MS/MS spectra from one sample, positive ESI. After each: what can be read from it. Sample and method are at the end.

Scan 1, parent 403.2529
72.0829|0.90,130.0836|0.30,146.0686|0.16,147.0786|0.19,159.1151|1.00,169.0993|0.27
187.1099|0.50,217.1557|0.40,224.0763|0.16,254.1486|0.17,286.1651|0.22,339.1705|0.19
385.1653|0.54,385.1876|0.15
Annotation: No formula scored well. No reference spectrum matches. It comes off at 6.1 min.

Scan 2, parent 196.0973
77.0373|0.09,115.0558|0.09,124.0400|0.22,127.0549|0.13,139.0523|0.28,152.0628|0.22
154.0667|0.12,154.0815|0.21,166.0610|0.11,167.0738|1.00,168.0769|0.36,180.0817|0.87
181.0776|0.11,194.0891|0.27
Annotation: Composition C10H14NO3+; not identified further. A better scan would help confirm this. Much of the strong signal is not assigned to this ion. It comes off at 6.2 min.

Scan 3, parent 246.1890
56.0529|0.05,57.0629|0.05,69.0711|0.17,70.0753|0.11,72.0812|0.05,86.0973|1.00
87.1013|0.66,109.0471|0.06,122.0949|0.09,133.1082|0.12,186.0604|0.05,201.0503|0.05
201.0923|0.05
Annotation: Low-mass fragments fit 86.0973 C5H12N+, 72.0812 C4H10N+, 69.0711 C5H9+. No formula scored well. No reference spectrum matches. It comes off at 6.2 min.

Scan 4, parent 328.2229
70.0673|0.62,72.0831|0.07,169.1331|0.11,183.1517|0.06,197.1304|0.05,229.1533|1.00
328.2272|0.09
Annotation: Tentative composition C16H30N3O4+. The call may need more than this one scan. Confidence 0.60. It comes off at 6.2 min.
Annotated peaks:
  328.2272 C16H30N3O4+ precursor
  229.1533 C11H21N2O3+
  169.1331 C9H17N2O+

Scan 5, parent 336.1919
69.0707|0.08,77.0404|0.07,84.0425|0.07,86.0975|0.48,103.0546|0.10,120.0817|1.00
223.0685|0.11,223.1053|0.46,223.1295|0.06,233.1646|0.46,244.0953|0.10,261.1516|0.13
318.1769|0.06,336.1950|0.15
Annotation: Tentative composition C17H26N3O4+. The call may need more than this one scan. Confidence 0.57. It comes off at 6.2 min.
Annotated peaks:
  336.1950 C17H26N3O4+ precursor
  244.0953 C14H14NO3+
  233.1646 C14H21N2O+
  120.0817 C8H10N+
  103.0546 C8H7+
  86.0975 C5H12N+
  69.0707 C5H9+

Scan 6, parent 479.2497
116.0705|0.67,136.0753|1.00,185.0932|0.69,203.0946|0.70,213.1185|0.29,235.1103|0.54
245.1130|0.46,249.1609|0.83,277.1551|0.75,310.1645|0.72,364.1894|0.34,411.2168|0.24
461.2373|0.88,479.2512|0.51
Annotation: Tentative composition C23H35N4O7+. Confidence 0.68. It comes off at 6.2 min.
Annotated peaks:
  479.2512 C23H35N4O7+ precursor
  461.2373 C23H33N4O6+
  310.1645 C16H24NO5+
  277.1551 C15H21N2O3+
  249.1609 C14H21N2O2+
  245.1130 C10H17N2O5+
  213.1185 C5H17N4O5+
  185.0932 C8H13N2O3+
  136.0753 C8H10NO+
  116.0705 C5H10NO2+
Candidates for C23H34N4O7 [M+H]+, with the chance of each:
  CC(C)CC(NC(=O)C(N)Cc1ccc(O)cc1)C(=O)NC(CO)C(=O)N1CCCC1C(=O)O (in silico): 0.08
  CC(C)CC(NC(=O)C(CO)NC(=O)C(N)Cc1ccc(O)cc1)C(=O)N1CCCC1C(=O)O: 0.07
  not listed: 0.85

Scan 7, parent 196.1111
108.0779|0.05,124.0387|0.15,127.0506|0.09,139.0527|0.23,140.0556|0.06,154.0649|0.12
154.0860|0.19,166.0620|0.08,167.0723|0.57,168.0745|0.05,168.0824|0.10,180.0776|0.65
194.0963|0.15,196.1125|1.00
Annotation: Tentative composition C14H14N+. The call may need more than this one scan. It comes off at 6.2 min.

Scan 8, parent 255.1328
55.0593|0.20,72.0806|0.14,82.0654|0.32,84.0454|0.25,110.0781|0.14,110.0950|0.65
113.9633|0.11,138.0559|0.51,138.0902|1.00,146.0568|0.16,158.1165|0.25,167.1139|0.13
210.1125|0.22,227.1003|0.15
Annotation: Neutral losses: CH3NO to 210.1125. Low-mass fragments fit 138.0559 C7H8NO2+, 84.0454 C4H6NO+, 82.0654 C5H8N+, 72.0806 C4H10N+. No formula scored well. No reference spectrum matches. It comes off at 6.2 min.

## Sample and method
Source given for the study: vinegar
Instrument: Agilent 5977B,  TripleTOF5600
Material: commercial vinegar
Dataset: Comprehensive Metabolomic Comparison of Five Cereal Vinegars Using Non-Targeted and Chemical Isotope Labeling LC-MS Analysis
